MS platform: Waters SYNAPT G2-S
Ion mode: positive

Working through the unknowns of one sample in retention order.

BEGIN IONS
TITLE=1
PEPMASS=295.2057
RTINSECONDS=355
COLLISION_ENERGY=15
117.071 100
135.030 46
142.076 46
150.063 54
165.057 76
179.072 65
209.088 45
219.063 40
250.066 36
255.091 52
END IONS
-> Tentative composition C21H27O+. Another ion of the same compound would help confirm this. Some main peaks are unassigned, so the spectrum may be mixed.

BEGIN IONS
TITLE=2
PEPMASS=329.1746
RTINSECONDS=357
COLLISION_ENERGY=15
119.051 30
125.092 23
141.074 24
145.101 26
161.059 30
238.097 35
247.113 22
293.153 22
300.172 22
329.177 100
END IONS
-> Tentative composition C20H25O4+. Some main peaks are unassigned, so the spectrum may be mixed.

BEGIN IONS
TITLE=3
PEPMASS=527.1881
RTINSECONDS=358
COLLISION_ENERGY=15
105.070 60 C8H9+
118.966 88
169.102 78 C13H13+
318.137 81
328.895 73
351.158 100 C20H24NaO4+
351.209 85
353.170 77 C20H26NaO4+
505.609 70
521.206 89
END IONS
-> Tentative composition C26H32NaO10+. A better scan would help confirm this.

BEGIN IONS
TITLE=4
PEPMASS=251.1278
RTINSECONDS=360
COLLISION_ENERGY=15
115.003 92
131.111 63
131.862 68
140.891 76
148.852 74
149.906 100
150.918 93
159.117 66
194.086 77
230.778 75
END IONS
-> Tentative composition C14H19O4+. Some main peaks are unassigned, so the spectrum may be mixed.

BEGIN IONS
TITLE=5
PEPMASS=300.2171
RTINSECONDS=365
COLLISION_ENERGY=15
111.117 29 C8H15+
117.071 11 C9H9+
119.086 59 C9H11+
120.091 10
139.112 59 C9H15O+
144.102 64 C7H14NO2+
171.065 10 C8H11O4+
175.021 25
241.144 32 C13H21O4+ (C3H9N lost)
300.216 100 C16H30NO4+ (precursor)
END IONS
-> Likely formula C16H29NO4 ([M+H]+, ion C16H30NO4+). Likely class: Fatty Acyls.

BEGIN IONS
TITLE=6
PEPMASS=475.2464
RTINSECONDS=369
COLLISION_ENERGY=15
145.104 23 C8H17S+
209.084 27 C8H17O4S+
253.151 28
269.148 23 C13H21N2O4+
303.156 80 C13H23N2O6+
311.304 24 C19H39N2O+
319.995 39
435.207 27
466.749 25
475.246 100 C22H39N2O7S+ (precursor)
END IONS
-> Likely formula C22H38N2O7S ([M+H]+, ion C22H39N2O7S+). A better scan would help confirm this.
Possible structures for C22H38N2O7S [M+H]+ (probability): CCCCCC=CC(CC(=O)OC(CC(=O)[O-])C[N+](C)(C)C)SCC(NC(C)=O)C(=O)O (in silico) 0.12 | none of these 0.88

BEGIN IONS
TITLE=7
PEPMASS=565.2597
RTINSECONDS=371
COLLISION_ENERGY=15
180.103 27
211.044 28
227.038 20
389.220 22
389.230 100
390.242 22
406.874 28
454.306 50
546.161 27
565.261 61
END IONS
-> Mass differences fit C6H8O6 to 389.230.

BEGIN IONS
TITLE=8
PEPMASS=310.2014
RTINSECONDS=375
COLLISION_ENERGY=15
105.071 17 C8H9+
107.050 52 C7H7O+
107.086 9 C8H11+
121.102 41 C9H13+
129.079 10
131.086 38 C10H11+
144.102 80 C7H14NO2+
149.097 17 C10H13O+
251.128 17 C14H19O4+ (C3H9N lost)
310.201 100 C17H28NO4+ (precursor)
END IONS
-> A weak lead: CAR 10:3, C17H27NO4, [M+H]+.

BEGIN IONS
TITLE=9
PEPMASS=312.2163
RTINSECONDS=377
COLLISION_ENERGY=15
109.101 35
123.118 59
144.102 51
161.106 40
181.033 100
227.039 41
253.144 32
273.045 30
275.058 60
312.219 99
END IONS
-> Tentative composition C17H30NO4+. A better scan would help confirm this. Some main peaks are unassigned, so the spectrum may be mixed.

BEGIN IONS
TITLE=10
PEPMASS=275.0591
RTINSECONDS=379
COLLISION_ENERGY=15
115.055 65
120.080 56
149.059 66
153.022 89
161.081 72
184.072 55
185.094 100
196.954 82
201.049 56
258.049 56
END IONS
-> Fragments with one fitting formula: 115.055 C9H7+.

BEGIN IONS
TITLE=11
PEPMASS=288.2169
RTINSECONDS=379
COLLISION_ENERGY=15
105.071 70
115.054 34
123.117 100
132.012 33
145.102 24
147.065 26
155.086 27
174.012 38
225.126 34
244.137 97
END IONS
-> Tentative composition C15H30NO4+. Some main peaks are unassigned, so the spectrum may be mixed.

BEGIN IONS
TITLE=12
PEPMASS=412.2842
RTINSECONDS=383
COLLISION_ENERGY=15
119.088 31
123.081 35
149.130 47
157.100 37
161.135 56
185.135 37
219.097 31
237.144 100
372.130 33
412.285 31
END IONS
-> Tentative composition C26H38NO3+. A better scan would help confirm this. Some main peaks are unassigned, so the spectrum may be mixed.

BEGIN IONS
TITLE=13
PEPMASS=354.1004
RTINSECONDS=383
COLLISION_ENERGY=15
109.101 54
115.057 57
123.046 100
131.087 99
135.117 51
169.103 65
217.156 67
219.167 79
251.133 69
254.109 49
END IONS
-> Ion formula C16H20NO6S+; adduct and structure open. A better scan would help confirm this.

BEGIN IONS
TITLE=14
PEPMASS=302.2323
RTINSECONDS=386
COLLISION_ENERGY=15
117.071 21 C9H9+
123.117 18 C9H15+
143.087 21 C11H11+
144.103 69 C7H14NO2+
145.102 15 C11H13+
180.103 9
183.119 11
239.179 15
243.159 36 C13H23O4+ (C3H9N lost)
302.233 100 C16H32NO4+ (precursor)
END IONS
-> Tentative composition C16H32NO4+.

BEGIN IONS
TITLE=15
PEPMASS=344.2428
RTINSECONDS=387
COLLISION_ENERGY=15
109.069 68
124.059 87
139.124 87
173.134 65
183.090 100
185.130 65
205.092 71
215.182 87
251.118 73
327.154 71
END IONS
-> Tentative composition C18H34NO5+. Some main peaks are unassigned, so the spectrum may be mixed.
